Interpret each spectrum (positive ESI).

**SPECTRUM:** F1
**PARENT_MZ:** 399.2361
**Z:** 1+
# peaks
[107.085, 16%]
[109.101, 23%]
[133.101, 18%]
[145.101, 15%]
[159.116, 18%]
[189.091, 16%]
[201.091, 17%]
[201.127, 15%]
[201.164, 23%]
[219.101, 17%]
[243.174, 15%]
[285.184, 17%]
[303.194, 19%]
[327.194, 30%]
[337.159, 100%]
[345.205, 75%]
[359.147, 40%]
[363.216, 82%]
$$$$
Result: Ion C21H35O7+, likely [M+H]+ of C21H34O7; structure open. A better scan would help confirm this. Observed at 230 s.
Peaks:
m/z 107.085 C8H11+
m/z 109.101 C8H13+
m/z 133.101 C10H13+
m/z 145.101 C11H13+
m/z 159.116 C12H15+
m/z 189.091 C12H13O2+
m/z 201.091 C13H13O2+
m/z 201.127 C14H17O+
m/z 201.164 C15H21+
m/z 219.101 C13H15O3+
m/z 285.184 C19H25O2+
m/z 303.194 C19H27O3+ (loss of C2H8O4)
m/z 327.194 C21H27O3+ (loss of H8O4)
m/z 345.205 C21H29O4+ (loss of 3 H2O)
m/z 363.216 C21H31O5+ (loss of 2 H2O)

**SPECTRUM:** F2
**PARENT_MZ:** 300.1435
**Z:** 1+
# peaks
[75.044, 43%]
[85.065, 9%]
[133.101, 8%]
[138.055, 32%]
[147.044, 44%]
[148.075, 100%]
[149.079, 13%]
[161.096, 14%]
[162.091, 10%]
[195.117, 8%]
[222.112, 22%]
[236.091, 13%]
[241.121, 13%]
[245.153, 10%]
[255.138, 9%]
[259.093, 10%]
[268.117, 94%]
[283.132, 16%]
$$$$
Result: Ion C14H22NO6+, likely [M+H]+ of C14H21NO6; structure open. Observed at 230 s.
Peaks:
m/z 75.044 C3H7O2+
m/z 85.065 C5H9O+
m/z 133.101 C10H13+
m/z 138.055 C7H8NO2+
m/z 147.044 C9H7O2+
m/z 148.075 C9H10NO+
m/z 161.096 C11H13O+
m/z 162.091 C10H12NO+
m/z 222.112 C12H16NO3+ (loss of C2H6O3)
m/z 236.091 C12H14NO4+ (loss of C2H8O2)
m/z 268.117 C13H18NO5+ (loss of CH4O)

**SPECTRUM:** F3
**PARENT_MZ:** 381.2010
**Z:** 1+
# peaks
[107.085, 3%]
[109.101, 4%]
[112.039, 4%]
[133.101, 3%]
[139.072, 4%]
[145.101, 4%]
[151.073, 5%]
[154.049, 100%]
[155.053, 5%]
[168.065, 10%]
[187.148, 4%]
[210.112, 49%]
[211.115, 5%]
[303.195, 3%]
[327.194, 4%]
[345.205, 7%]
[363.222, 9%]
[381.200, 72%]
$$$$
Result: Candidate ion formulas, none certain: C19H29N2O6+, score 0.26. Fragments with one fitting formula: 168.065 C8H10NO3+, 154.049 C7H8NO3+. Observed at 230 s.

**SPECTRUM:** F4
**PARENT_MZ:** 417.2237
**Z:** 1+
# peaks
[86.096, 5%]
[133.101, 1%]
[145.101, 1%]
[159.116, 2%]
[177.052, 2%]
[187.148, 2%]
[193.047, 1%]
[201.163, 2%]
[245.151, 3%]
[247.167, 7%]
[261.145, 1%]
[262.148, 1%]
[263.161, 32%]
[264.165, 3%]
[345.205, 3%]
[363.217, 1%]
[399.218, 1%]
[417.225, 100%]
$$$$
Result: Fragments with one fitting formula: 159.116 C12H15+, 86.096 C5H12N+. Observed at 231 s.

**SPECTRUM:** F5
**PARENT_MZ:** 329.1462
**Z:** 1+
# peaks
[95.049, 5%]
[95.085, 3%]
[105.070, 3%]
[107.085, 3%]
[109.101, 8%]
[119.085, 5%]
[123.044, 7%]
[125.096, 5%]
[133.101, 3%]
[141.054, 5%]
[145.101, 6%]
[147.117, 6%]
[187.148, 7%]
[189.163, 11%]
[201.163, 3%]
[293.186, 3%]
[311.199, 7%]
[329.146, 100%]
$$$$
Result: Ion C16H22N2NaO4+, likely [M+Na]+ of C16H22N2O4; structure open. Class: Carboxylic acids and derivatives. A better scan would help confirm this. Observed at 233 s.
Peaks:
m/z 95.049 C6H7O+
m/z 95.085 C7H11+
m/z 105.070 C8H9+
m/z 107.085 C8H11+
m/z 109.101 C8H13+
m/z 119.085 C9H11+
m/z 123.044 C7H7O2+
m/z 125.096 C8H13O+
m/z 133.101 C10H13+
m/z 141.054 C7H9O3+
m/z 145.101 C11H13+
m/z 147.117 C11H15+
m/z 187.148 C14H19+
m/z 189.163 C14H21+
m/z 201.163 C15H21+
m/z 329.146 precursor

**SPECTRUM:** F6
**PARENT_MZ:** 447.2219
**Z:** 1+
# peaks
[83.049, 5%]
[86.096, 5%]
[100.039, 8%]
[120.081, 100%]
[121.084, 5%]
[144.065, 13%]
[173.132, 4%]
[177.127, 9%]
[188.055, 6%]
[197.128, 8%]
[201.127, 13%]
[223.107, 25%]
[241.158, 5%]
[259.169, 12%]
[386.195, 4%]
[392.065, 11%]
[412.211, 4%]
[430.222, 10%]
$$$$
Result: Composition C22H31N4O6+; not identified further. Class: Polypeptides. A better scan would help confirm this. Observed at 233 s.
Peaks:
m/z 83.049 C5H7O+
m/z 86.096 C5H12N+
m/z 100.039 C4H6NO2+
m/z 120.081 C8H10N+
m/z 144.065 C6H10NO3+
m/z 177.127 C12H17O+
m/z 188.055 C7H10NO5+
m/z 197.128 C10H17N2O2+
m/z 201.127 C14H17O+
m/z 223.107 C11H15N2O3+
m/z 241.158 C17H21O+
m/z 259.169 C17H23O2+

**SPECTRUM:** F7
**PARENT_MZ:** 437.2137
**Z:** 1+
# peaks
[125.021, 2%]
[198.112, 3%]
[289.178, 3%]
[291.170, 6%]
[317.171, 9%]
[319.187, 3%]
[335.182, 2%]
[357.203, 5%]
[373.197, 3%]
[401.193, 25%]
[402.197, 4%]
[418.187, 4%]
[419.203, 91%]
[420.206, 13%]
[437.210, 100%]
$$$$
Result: Neutral losses: H2O to 419.203, 2 H2O to 401.193. Observed at 233 s.

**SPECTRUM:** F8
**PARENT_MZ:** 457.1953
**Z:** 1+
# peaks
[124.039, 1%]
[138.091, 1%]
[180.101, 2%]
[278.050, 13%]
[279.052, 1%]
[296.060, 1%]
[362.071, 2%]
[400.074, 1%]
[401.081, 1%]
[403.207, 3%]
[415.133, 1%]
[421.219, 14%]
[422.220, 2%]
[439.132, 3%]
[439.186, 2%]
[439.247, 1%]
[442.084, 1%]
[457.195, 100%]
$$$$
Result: Best ion formula, uncertain: C24H29N2O7+. A better scan would help confirm this. Observed at 233 s.

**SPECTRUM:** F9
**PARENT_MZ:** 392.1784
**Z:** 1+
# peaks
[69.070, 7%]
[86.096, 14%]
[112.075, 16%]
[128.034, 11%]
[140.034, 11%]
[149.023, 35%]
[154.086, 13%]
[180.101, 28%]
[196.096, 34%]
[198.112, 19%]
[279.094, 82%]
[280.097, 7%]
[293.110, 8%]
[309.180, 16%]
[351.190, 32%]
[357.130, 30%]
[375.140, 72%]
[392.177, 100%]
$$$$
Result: Best ion formula, uncertain: C17H27N3NaO6+. A better scan would help confirm this. Observed at 234 s.
Peaks:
m/z 69.070 C5H9+
m/z 86.096 C5H12N+
m/z 112.075 C6H10NO+
m/z 128.034 C5H6NO3+
m/z 140.034 C6H6NO3+
m/z 149.023 C8H5O3+
m/z 154.086 C8H12NO2+
m/z 180.101 C10H14NO2+
m/z 196.096 C10H14NO3+
m/z 198.112 C10H16NO3+
m/z 279.094 C11H16N2NaO5+
m/z 293.110 C12H18N2NaO5+ (loss of C5H9NO)
m/z 309.180 C16H25N2O4+ (loss of CH2NNaO2)
m/z 392.177 precursor

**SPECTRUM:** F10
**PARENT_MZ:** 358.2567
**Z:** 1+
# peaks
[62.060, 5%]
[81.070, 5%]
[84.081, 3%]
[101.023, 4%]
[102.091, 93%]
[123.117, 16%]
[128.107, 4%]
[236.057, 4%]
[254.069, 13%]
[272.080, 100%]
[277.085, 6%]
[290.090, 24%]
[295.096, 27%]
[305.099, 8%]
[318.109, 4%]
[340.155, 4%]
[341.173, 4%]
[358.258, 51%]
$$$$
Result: Best ion formula, uncertain: C19H36NO5+. A better scan would help confirm this. Much of the strong signal is not assigned to this ion. Observed at 234 s.

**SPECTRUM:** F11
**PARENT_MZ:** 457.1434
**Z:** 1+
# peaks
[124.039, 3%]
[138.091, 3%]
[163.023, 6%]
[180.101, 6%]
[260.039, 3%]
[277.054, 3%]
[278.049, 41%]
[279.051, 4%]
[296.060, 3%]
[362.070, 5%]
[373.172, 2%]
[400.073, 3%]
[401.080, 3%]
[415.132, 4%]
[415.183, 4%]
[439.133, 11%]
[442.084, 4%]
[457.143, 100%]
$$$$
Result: Neutral losses: H2O to 439.133. Fragments with one fitting formula: 138.091 C8H12NO+, 124.039 C6H6NO2+. Observed at 235 s.

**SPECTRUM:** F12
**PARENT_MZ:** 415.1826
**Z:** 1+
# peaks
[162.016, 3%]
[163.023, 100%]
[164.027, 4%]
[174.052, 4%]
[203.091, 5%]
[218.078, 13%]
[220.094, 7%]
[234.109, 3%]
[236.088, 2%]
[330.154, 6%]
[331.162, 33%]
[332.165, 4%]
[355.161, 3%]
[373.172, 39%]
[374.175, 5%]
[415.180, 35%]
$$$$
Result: Best ion formula, uncertain: C20H28N2NaO6+. This ion alone may not settle the call. Observed at 236 s.
Peaks:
m/z 163.023 C5H7O6+
m/z 174.052 C8H9NNaO2+
m/z 203.091 C9H15O5+
m/z 218.078 C10H13NNaO3+
m/z 220.094 C10H15NNaO3+
m/z 331.162 C16H24N2NaO4+ (loss of C4H4O2)
m/z 373.172 C18H26N2NaO5+ (loss of C2H2O)
m/z 415.180 precursor

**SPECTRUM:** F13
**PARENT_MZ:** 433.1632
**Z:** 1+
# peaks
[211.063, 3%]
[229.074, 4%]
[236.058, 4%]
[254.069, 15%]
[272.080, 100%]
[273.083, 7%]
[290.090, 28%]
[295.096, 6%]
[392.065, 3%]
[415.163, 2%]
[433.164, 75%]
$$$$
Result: Candidate ion formulas, none certain: C18H29N2O8S+, score 0.10. Observed at 236 s.

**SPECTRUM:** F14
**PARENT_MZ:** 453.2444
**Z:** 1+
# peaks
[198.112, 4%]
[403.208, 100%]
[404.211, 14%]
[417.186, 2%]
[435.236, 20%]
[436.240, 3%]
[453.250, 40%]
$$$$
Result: Best ion formula, uncertain: C22H38NaO8+. Observed at 237 s.

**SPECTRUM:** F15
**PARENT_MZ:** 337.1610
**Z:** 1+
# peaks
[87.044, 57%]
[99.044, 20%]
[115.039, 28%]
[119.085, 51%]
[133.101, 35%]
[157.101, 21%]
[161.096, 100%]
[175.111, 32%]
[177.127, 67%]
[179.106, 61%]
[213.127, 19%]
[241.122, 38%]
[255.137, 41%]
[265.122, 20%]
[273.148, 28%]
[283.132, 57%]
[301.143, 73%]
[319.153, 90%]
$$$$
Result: Fragments with one fitting formula: 157.101 C12H13+, 133.101 C10H13+, 119.085 C9H11+, 115.039 C5H7O3+, 99.044 C5H7O2+, 87.044 C4H7O2+. Observed at 238 s.

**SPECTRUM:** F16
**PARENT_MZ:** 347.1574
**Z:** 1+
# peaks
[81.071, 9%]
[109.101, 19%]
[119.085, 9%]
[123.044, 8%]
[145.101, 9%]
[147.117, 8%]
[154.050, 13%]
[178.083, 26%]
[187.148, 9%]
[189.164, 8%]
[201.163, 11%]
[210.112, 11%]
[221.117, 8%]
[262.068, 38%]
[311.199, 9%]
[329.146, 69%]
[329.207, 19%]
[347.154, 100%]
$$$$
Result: Neutral losses: H2O to 329.146. Fragments with one fitting formula: 154.050 C7H8NO3+, 147.117 C11H15+, 145.101 C11H13+, 123.044 C7H7O2+, 119.085 C9H11+, 109.101 C8H13+. Observed at 240 s.

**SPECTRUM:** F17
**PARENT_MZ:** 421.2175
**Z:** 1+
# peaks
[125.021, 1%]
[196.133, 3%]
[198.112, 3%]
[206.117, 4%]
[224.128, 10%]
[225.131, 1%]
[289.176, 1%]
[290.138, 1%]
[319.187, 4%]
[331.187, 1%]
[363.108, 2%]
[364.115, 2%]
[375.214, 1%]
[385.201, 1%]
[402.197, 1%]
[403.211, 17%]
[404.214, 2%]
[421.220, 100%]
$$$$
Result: Best ion formula, uncertain: C21H34NaO7+. A better scan would help confirm this. Observed at 240 s.

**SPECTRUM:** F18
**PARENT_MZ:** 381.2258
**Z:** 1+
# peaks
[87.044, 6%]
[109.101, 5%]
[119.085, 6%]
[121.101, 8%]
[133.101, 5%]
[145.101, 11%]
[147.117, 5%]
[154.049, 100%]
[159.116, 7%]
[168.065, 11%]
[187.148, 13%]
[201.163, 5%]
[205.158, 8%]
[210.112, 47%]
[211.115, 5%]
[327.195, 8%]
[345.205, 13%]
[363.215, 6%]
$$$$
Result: Ion C21H33O6+, likely [M+H]+ of C21H32O6; structure open. Much of the strong signal is not assigned to this ion. Observed at 241 s.

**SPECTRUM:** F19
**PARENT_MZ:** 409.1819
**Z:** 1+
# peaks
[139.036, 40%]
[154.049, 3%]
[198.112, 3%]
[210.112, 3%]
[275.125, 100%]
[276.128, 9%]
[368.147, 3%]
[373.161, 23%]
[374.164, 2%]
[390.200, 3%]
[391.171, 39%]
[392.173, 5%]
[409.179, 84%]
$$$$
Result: Neutral losses: H2O to 391.171, 2 H2O to 373.161. Observed at 241 s.

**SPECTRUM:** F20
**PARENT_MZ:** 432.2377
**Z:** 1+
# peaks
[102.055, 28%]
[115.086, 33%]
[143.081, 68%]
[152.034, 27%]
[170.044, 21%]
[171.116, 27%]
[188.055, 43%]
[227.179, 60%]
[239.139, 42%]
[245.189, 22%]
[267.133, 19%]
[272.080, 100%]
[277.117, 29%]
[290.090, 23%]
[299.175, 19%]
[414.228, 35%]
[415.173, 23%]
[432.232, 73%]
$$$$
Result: Best ion formula, uncertain: C24H34NO6+. A better scan would help confirm this. Observed at 244 s.
Peaks:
m/z 102.055 C4H8NO2+
m/z 152.034 C7H6NO3+
m/z 170.044 C7H8NO4+
m/z 171.116 C13H15+
m/z 188.055 C7H10NO5+
m/z 227.179 C17H23+
m/z 245.189 C17H25O+
m/z 432.232 precursor

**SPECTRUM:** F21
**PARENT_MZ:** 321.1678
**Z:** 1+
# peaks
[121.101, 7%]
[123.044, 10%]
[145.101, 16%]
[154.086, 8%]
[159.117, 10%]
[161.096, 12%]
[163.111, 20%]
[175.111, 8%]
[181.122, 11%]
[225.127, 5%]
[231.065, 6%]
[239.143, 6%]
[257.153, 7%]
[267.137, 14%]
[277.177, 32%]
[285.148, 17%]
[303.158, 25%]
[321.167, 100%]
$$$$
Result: Ion C18H25O5+, likely [M+H]+ of C18H24O5; structure open. Observed at 245 s.
Peaks:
m/z 123.044 C7H7O2+
m/z 145.101 C11H13+
m/z 159.117 C12H15+
m/z 161.096 C11H13O+
m/z 163.111 C11H15O+
m/z 175.111 C12H15O+
m/z 181.122 C11H17O2+
m/z 225.127 C16H17O+ (loss of C2H8O4)
m/z 239.143 C17H19O+ (loss of CH6O4)
m/z 257.153 C17H21O2+ (loss of CH2O2 + H2O)
m/z 267.137 C18H19O2+ (loss of 3 H2O)
m/z 285.148 C18H21O3+ (loss of 2 H2O)
m/z 303.158 C18H23O4+ (loss of H2O)
m/z 321.167 precursor
Structure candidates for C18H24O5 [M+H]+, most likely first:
CC12CCC3C(CCC4(O)C(O)C(=O)C=CC34O)C1CCC2=O (0.04)
Tricycloalternarene L, CC(CCC(=O)O)C1=CCC2(C)OC3=C(CC12)C(=O)CCC3O (0.03)
Tricycloalternarene a, CC(CCC(=O)O)C1=CCC2(C)OC3=C(CC12)C(=O)C(O)CC3 (0.03)
something else (0.90)

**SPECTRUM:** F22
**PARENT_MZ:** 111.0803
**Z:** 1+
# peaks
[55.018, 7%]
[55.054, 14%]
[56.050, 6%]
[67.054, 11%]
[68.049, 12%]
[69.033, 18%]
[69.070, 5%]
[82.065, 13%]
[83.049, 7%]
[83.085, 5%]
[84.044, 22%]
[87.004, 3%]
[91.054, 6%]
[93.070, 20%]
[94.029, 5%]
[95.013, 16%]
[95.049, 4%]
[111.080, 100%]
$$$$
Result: Neutral losses: H2O to 93.070, C2H4 to 83.049, C3H6 to 69.033, C4H8 to 55.018. Fragments with one fitting formula: 95.049 C6H7O+, 93.070 C7H9+, 83.085 C6H11+, 83.049 C5H7O+, 82.065 C5H8N+, 69.070 C5H9+, 69.033 C4H5O+, 68.049 C4H6N+, 67.054 C5H7+, 56.050 C3H6N+, 55.054 C4H7+, 55.018 C3H3O+. Observed at 245 s.

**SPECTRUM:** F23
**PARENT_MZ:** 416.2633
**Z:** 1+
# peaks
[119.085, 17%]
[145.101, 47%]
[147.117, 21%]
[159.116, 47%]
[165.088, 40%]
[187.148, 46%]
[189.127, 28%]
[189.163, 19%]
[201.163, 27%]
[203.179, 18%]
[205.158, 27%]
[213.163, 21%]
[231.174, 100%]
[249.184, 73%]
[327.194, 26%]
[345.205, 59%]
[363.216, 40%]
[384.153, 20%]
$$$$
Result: Ion C21H38NO7+, likely [M+NH4]+ of C21H34O7; structure open. Observed at 245 s.
Peaks:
m/z 119.085 C9H11+
m/z 145.101 C11H13+
m/z 147.117 C11H15+
m/z 159.116 C12H15+
m/z 187.148 C14H19+
m/z 189.127 C13H17O+
m/z 189.163 C14H21+
m/z 201.163 C15H21+
m/z 203.179 C15H23+
m/z 205.158 C14H21O+
m/z 213.163 C16H21+
m/z 249.184 C16H25O2+
m/z 327.194 C21H27O3+ (loss of H11NO4)
m/z 345.205 C21H29O4+ (loss of H9NO3)
m/z 363.216 C21H31O5+ (loss of 2 H2O + NH3)

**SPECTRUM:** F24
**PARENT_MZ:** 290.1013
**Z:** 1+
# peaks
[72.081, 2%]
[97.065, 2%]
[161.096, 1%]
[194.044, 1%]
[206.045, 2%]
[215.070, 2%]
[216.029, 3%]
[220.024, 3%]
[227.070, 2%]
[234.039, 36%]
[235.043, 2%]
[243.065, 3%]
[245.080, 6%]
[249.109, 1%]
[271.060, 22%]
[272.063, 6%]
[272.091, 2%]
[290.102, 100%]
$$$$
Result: Composition C15H16NO5+; not identified further. A better scan would help confirm this. Observed at 246 s.
Peaks:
m/z 72.081 C4H10N+
m/z 97.065 C6H9O+
m/z 161.096 C11H13O+
m/z 206.045 C10H8NO4+ (loss of C5H8O)
m/z 215.070 C13H11O3+ (loss of C2H5NO2)
m/z 216.029 C11H6NO4+ (loss of C4H10O)
m/z 220.024 C10H6NO5+ (loss of C5H10)
m/z 227.070 C14H11O3+ (loss of CH5NO2)
m/z 234.039 C11H8NO5+ (loss of C4H8)
m/z 243.065 C14H11O4+ (loss of CH5NO)
m/z 245.080 C14H13O4+ (loss of CH3NO)
m/z 272.091 C15H14NO4+ (loss of H2O)
m/z 290.102 precursor

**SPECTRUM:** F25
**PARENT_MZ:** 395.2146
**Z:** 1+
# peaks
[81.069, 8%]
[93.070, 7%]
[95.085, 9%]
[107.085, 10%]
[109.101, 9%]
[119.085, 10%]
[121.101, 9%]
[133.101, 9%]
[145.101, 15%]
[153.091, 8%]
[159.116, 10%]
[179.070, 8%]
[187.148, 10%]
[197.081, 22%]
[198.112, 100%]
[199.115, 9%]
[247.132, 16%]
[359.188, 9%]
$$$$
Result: The ion at 198.112 would be the monomer if this is a proton-bound dimer. Fragments with one fitting formula: 159.116 C12H15+, 153.091 C9H13O2+, 145.101 C11H13+, 133.101 C10H13+, 119.085 C9H11+, 109.101 C8H13+, 107.085 C8H11+, 95.085 C7H11+, 93.070 C7H9+. Observed at 247 s.

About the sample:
Sample origin: Alternaria
Instrument: Q Exactive
Sample: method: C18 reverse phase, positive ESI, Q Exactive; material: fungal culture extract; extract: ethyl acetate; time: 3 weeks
Study: Chemical and Genetic Fungal Diversity
